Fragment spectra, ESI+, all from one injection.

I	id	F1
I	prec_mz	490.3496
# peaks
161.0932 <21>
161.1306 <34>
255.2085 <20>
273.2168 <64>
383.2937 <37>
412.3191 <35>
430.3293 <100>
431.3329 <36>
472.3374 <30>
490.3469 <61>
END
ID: Precursor loses H2O to 472.3374, C2H4O2 to 430.3293. Tentative formulas, best first: C27H49NNaO5+ (69% of fragment height). RT = 6.2 min

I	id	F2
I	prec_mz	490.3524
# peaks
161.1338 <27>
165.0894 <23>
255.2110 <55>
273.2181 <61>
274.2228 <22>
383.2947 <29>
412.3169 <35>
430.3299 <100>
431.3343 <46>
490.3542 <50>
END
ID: The ion is C29H48NO5+. This scan alone may not settle the call. RT = 6.8 min

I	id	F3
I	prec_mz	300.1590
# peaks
112.0751 <45> [C6H10NO+]
123.0433 <46> [C7H7O2+]
131.0491 <21> [C9H7O+]
141.0696 <81> [C11H9+]
169.0645 <100> [C12H9O+]
179.1289 <21> [C11H17NO+•]
187.0750 <28> [C12H11O2+]
197.0592 <35> [C13H9O2+]
215.0701 <35> [C13H11O3+]
243.1488 <40>
END
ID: Tentatively O=C(C=CC=CC=Cc1ccc(O)c(O)c1)N1CCCCC1 (C18H21NO3, [M+H]+). RT = 6.4 min.
Structure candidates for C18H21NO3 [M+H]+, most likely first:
- 66% O=C(C=CC=CC=Cc1ccc(O)c(O)c1)N1CCCCC1
- 34% something else

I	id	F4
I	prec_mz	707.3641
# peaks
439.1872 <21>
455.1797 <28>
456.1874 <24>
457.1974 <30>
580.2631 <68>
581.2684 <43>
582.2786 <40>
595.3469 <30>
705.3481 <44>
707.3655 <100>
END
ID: Tentative formulas, best first: C38H51N4O9+ (97% of fragment height). RT = 6.7 min

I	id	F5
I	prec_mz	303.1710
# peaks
112.0756 <15> [C6H10NO+]
123.0433 <22> [C7H7O2+]
148.0758 <13> [C9H10NO+]
166.0864 <15> [C9H12NO2+]
215.1168 <18> [C13H15N2O+]
229.1326 <13> [C14H17N2O+]
230.1394 <19> [C14H18N2O+•]
243.1487 <100> [C15H19N2O+]
244.1519 <24>
303.1696 <23> [C17H23N2O3+ (precursor)]
END
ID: [M+H]+ of C17H22N2O3; a weak lead is CCC1=C(C)C(=O)NC1=Cc1[nH]c(C)c(CCC(=O)O)c1C or something close to it. RT = 6.4 min.
Structure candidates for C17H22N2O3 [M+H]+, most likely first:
- 20% CCC1=C(C)C(=O)NC1=Cc1[nH]c(C)c(CCC(=O)O)c1C
- 4% CCC1=C(CC)C(=Cc2[nH]cc(CCC(=O)O)c2C)NC1=O
- 3% CCC1=C(C)C(=O)NC1=Cc1cc(C)c(CCCC(=O)O)[nH]1
- 73% something else

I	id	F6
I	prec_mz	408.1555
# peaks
206.0856 <14>
255.2085 <10>
257.2218 <8>
263.0806 <100> [C16H11N2O2+]
264.0855 <17>
281.0914 <21> [C16H13N2O3+]
291.0784 <17>
309.0863 <22> [C17H13N2O4+]
362.1522 <12>
408.1562 <13> [C22H22N3O5+ (precursor)]
END
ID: C22H22N3O5+; most likely C22H21N3O5 as [M+H]+. No structure assigned. RT = 7.0 min.
Structure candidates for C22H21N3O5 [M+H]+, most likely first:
- 21% CC(C)C(NC(=O)c1cc2c([nH]c3ccccc32)c(-c2ccc(CO)o2)n1)C(=O)O (in silico)
- 79% something else

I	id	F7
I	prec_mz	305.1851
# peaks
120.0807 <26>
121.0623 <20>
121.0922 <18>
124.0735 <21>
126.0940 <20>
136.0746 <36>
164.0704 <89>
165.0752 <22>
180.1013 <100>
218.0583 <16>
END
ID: Tentative composition C17H25N2O3+. RT = 6.0 min

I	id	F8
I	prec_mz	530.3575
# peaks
110.0706 <47> [C5H8N3+]
156.0759 <100> [C6H10N3O2+]
157.0804 <13>
180.0997 <14>
321.2569 <12> [C24H33+]
494.3332 <46>
495.3399 <9>
512.3445 <61> [C30H46N3O4+]
513.3484 <23>
530.3578 <66> [C30H48N3O5+ (precursor)]
END
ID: [M+H]+ of C30H47N3O5; probably His-DCA, CC(CCC(=O)NC(Cc1cnc[nH]1)C(=O)O)C1CCC2C3CCC4CC(O)CCC4(C)C3CC(O)C12C or a near isomer. RT = 6.3 min

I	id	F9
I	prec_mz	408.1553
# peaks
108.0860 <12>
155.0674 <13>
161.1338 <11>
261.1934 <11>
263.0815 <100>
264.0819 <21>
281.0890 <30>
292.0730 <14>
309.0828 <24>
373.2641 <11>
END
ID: Tentative composition C22H22N3O5+. RT = 7.1 min

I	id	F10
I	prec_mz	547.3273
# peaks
281.1602 <5> [C13H21N4O3+]
299.1747 <100> [C18H23N2O2+]
300.1816 <94> [C18H24N2O2+•]
301.1843 <26>
422.2407 <7> [C25H32N3O3+]
423.2499 <38>
424.2578 <20> [C25H34N3O3+]
425.2609 <7>
531.3870 <6>
547.3243 <37> [C32H43N4O4+ (precursor)]
END
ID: C32H43N4O4+; most likely C32H42N4O4 as [M+H]+. No structure assigned. RT = 5.9 min

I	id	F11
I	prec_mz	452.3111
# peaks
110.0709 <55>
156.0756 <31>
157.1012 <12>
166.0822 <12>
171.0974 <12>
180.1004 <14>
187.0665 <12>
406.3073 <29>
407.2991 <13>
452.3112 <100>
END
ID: Tentative composition C24H42N3O5+. RT = 5.9 min

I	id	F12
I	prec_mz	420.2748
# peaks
123.0549 <32>
124.0395 <100> [C6H6NO2+]
125.0475 <13> [C6H7NO2+•]
145.1002 <19> [C11H13+]
157.1014 <11> [C12H13+]
239.1813 <11>
251.1817 <16>
294.1305 <14>
295.1412 <13> [C15H21NO5+•]
420.2748 <25> [C24H38NO5+ (precursor)]
END
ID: Tentative composition C24H38NO5+. RT = 6.3 min

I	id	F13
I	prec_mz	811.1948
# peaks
106.0278 <100> [C6H4NO+]
107.0312 <6>
124.0387 <11> [C6H6NO2+]
229.0582 <15>
337.0784 <5>
442.1000 <4>
460.1096 <10>
688.1620 <9> [C36H26N5O10+]
689.1696 <5>
811.1949 <29> [C42H31N6O12+ (precursor)]
END
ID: [M+H]+ of C42H30N6O12, probably inositol hexanicotinate, O=C(OC1C(OC(=O)c2cccnc2)C(OC(=O)c2cccnc2)C(OC(=O)c2cccnc2)C(OC(=O)c2cccnc2)C1OC(=O)c1cccnc1)c1cccnc1. Class: Carboxylic acids and derivatives. RT = 6.3 min.
Structure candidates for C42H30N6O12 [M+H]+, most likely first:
- 81% inositol hexanicotinate, O=C(OC1C(OC(=O)c2cccnc2)C(OC(=O)c2cccnc2)C(OC(=O)c2cccnc2)C(OC(=O)c2cccnc2)C1OC(=O)c1cccnc1)c1cccnc1
- 19% something else

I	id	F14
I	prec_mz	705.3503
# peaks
290.1019 <13> [C15H16NO5+]
292.1170 <14> [C15H18NO5+]
455.1819 <32>
456.1872 <28> [C24H28N2O7+•]
457.1922 <18> [C19H29N4O9+]
580.2661 <100>
581.2675 <35>
582.2810 <24>
595.3512 <9>
705.3481 <46> [C38H49N4O9+ (precursor)]
END
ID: Tentative composition C38H49N4O9+. Another ion of the same compound would help confirm this. RT = 6.7 min

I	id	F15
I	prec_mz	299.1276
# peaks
105.0697 <12> [C8H9+]
107.0486 <86> [C7H7O+]
107.0691 <11> [C4H11O3+]
133.0643 <100> [C9H9O+]
134.0667 <16>
135.0474 <11>
145.0632 <40>
146.0668 <14>
159.0789 <15>
263.1065 <12> [C18H15O2+]
END
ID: The ion is C18H19O4+. This scan alone may not settle the call. RT = 6.0 min.
Structure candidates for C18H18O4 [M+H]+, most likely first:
- 25% Enterolactone, O=C1OCC(Cc2cccc(O)c2)C1Cc1cccc(O)c1
- 3% 3,4-bis[(4-hydroxyphenyl)methyl]oxolan-2-one, O=C1OCC(Cc2ccc(O)cc2)C1Cc1ccc(O)cc1
- 72% something else

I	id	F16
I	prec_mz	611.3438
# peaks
124.0762 <5> [C7H10NO+]
168.1034 <4>
180.1012 <100> [C10H14NO2+]
181.1048 <13>
182.0794 <6>
287.1390 <4>
303.1690 <25> [C17H23N2O3+]
304.1764 <9>
319.1653 <4>
484.2382 <5>
END
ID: C33H47N4O7+; most likely C33H46N4O7 as [M+H]+. No structure assigned. Class: Tetrapyrroles and derivatives. RT = 6.0 min

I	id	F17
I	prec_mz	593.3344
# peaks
124.0748 <4> [C7H10NO+]
180.1018 <100> [C10H14NO2+]
181.1051 <13>
303.1704 <39> [C17H23N2O3+]
304.1716 <9>
343.1645 <5> [C19H23N2O4+]
344.1719 <8>
345.1772 <8> [C14H25N4O6+]
468.2481 <8> [C26H34N3O5+]
470.2628 <5> [C26H36N3O5+]
END
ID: Tentatively Urobilinogen, CCC1=C(C)C(Cc2[nH]c(Cc3[nH]c(CC4NC(=O)C(C)=C4CC)c(C)c3CCC(=O)O)c(CCC(=O)O)c2C)NC1=O (C33H44N4O6, [M+H]+). Class: Tetrapyrroles and derivatives. RT = 7.3 min.
Structure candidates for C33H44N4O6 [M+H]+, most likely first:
- 65% Urobilinogen, CCC1=C(C)C(Cc2[nH]c(Cc3[nH]c(CC4NC(=O)C(C)=C4CC)c(C)c3CCC(=O)O)c(CCC(=O)O)c2C)NC1=O
- 6% CCC1=C(C)C(Cc2[nH]c(Cc3[nH]c(CC4NC(=O)C(CC)=C4C)c(C)c3CCC(=O)O)c(CCC(=O)O)c2C)NC1=O
- 29% something else

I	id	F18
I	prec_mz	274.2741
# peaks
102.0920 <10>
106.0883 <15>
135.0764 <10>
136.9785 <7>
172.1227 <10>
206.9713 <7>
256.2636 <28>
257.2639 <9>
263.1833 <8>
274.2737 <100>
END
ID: The ion is C16H36NO2+. RT = 7.1 min

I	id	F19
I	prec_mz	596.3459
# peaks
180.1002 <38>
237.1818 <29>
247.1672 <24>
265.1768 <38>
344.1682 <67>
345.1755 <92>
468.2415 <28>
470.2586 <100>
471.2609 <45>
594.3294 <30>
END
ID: Unknown. RT = 6.2 min

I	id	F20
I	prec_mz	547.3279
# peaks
180.1009 <2>
227.1502 <2>
299.1750 <100> [C18H23N2O2+]
300.1794 <40>
301.1836 <10>
394.2053 <2>
422.2405 <8> [C25H32N3O3+]
423.2495 <12>
424.2533 <8>
547.3276 <16> [C32H43N4O4+ (precursor)]
END
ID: C32H43N4O4+; most likely C32H42N4O4 as [M+H]+. No structure assigned. RT = 6.0 min

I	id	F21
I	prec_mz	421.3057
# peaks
106.0272 <8>
107.0826 <5>
120.0838 <5>
123.0549 <100> [C6H7N2O+]
123.1190 <5>
124.0387 <24> [C6H6NO2+]
125.0403 <5>
131.0832 <5>
133.1016 <6> [C10H13+]
421.3064 <44> [C24H41N2O4+ (precursor)]
END
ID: Tentative composition C24H41N2O4+. RT = 6.7 min

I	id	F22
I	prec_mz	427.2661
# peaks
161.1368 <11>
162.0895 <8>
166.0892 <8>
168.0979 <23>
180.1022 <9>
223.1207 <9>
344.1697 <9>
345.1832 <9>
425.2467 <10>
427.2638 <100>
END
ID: Not annotated. RT = 6.1 min

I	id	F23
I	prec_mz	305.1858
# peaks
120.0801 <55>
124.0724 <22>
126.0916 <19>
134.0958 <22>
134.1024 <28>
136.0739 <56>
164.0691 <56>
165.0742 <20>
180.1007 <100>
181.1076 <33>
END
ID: Tentative composition C17H25N2O3+. Much of the strong signal is not assigned to this ion. RT = 6.0 min

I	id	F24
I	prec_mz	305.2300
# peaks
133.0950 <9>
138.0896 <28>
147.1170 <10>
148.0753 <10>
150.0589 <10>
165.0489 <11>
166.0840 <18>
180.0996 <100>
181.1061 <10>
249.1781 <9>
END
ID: Fragments with one fitting formula: 147.1170 C11H15+. RT = 6.3 min

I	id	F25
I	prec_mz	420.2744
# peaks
107.0857 <5> [C8H11+]
109.0980 <5>
121.1000 <8> [C9H13+]
124.0388 <100> [C6H6NO2+]
125.0414 <10>
133.0991 <5>
135.1158 <5> [C10H15+]
145.0980 <6>
295.1419 <12> [C15H21NO5+•]
420.2735 <26> [C24H38NO5+ (precursor)]
END
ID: Tentative composition C24H38NO5+. RT = 6.5 min

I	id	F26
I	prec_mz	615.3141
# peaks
146.0562 <20>
168.1012 <16> [C9H14NO2+]
202.0830 <81> [C10H13NNaO2+]
313.1512 <100>
314.1512 <19>
315.1648 <17> [C13H23N4O5+]
325.1519 <58>
326.1550 <19>
490.2272 <15> [C26H33N3NaO5+]
615.3123 <36> [C33H44N4NaO6+ (precursor)]
END
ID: Tentatively Urobilinogen, CCC1=C(C)C(Cc2[nH]c(Cc3[nH]c(CC4NC(=O)C(C)=C4CC)c(C)c3CCC(=O)O)c(CCC(=O)O)c2C)NC1=O (C33H44N4O6, [M+Na]+). RT = 7.3 min.
Structure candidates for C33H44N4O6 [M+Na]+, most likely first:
- 52% Urobilinogen, CCC1=C(C)C(Cc2[nH]c(Cc3[nH]c(CC4NC(=O)C(C)=C4CC)c(C)c3CCC(=O)O)c(CCC(=O)O)c2C)NC1=O
- 16% CCC1=C(C)C(Cc2[nH]c(Cc3[nH]c(CC4NC(=O)C(CC)=C4C)c(C)c3CCC(=O)O)c(CCC(=O)O)c2C)NC1=O
- 32% something else

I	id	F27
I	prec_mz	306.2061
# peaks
112.0751 <16> [C6H10NO+]
123.0437 <45> [C7H7O2+]
124.0464 <10>
149.0964 <67> [C10H13O+]
150.0969 <12>
159.0799 <11> [C11H11O+]
185.0950 <7>
196.1733 <15>
196.1987 <8>
306.2043 <100> [C18H28NO3+ (precursor)]
END
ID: C18H28NO3+; most likely C18H27NO3 as [M+H]+. No structure assigned. RT = 6.8 min

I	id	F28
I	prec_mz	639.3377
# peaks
166.0839 <3>
168.0644 <6> [C8H10NO3+]
180.1018 <100> [C10H14NO2+]
181.1039 <11>
305.1855 <5> [C17H25N2O3+]
345.1794 <3>
347.1601 <41> [C18H23N2O5+]
348.1635 <9>
470.2655 <8>
471.2705 <4>
END
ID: C34H47N4O8+; most likely C34H46N4O8 as [M+H]+. No structure assigned. RT = 6.3 min

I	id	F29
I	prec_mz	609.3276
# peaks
148.0761 <39> [C9H10NO+]
150.0911 <25> [C9H12NO+]
166.0859 <100> [C9H12NO2+]
167.0883 <12>
168.1009 <58> [C9H14NO2+]
180.1014 <48> [C10H14NO2+]
273.1581 <19> [C16H21N2O2+]
275.1749 <30> [C16H23N2O2+]
291.1686 <20> [C16H23N2O3+]
293.1849 <49> [C16H25N2O3+]
END
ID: C33H45N4O7+; most likely C33H44N4O7 as [M+H]+. No structure assigned. RT = 6.4 min.
Structure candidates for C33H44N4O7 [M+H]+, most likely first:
- 10% CCC1=C(C)C(Cc2[nH]c(Cc3[nH]c(CC4NC(=O)C(C)=C4CCO)c(C)c3CCC(=O)O)c(CCC(=O)O)c2C)NC1=O
- 90% something else

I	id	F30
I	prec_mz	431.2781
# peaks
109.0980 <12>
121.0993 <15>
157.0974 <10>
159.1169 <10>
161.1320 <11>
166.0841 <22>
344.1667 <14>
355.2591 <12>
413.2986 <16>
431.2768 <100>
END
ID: Tentative composition C26H39O5+. RT = 7.1 min

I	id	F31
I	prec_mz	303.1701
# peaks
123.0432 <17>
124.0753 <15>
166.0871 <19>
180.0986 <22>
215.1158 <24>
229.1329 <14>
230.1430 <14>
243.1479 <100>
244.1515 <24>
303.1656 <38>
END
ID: C17H23N2O3+; most likely C17H22N2O3 as [M+H]+. No structure assigned. RT = 6.6 min

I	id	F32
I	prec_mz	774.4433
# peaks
180.1009 <100> [C10H14NO2+]
181.1089 <17> [C10H15NO2+•]
303.1688 <40> [C17H23N2O3+]
357.1783 <58>
358.1835 <19>
359.1947 <15> [C20H27N2O4+]
482.2639 <35> [C27H36N3O5+]
483.2664 <19> [C24H39N2O8+]
484.2779 <47> [C27H38N3O5+]
485.2835 <10>
END
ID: Tentative composition C43H60N5O8+. RT = 7.3 min

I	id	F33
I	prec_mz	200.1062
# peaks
106.0637 <20>
107.0701 <10>
108.0451 <18>
109.0516 <100> [C6H7NO+•]
110.0574 <13>
155.0841 <7> [C12H11+]
167.0716 <11> [C12H9N+•]
181.0848 <7>
184.0842 <7>
200.1060 <23> [C13H14NO+ (precursor)]
END
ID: C13H14NO+; most likely C13H13NO as [M+H]+. No structure assigned. Class: Benzene and substituted derivatives. This scan alone may not settle the call. RT = 6.9 min

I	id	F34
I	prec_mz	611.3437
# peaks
124.0750 <6> [C7H10NO+]
164.0691 <5>
180.1013 <100> [C10H14NO2+]
181.1042 <13>
182.0794 <8>
287.1387 <4>
303.1691 <42> [C17H23N2O3+]
304.1738 <13>
319.1646 <3>
486.2574 <7> [C26H36N3O6+]
END
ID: C33H47N4O7+; most likely C33H46N4O7 as [M+H]+. No structure assigned. RT = 5.9 min

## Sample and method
Listed for the study as a whole: Homo sapiens, Rattus norvegicus
Instrument: maXis
Preparation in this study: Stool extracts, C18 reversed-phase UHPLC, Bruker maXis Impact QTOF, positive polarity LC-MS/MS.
Material: stool
Method: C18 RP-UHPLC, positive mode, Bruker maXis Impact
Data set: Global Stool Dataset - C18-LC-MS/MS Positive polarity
Keywords: Stool
Accession: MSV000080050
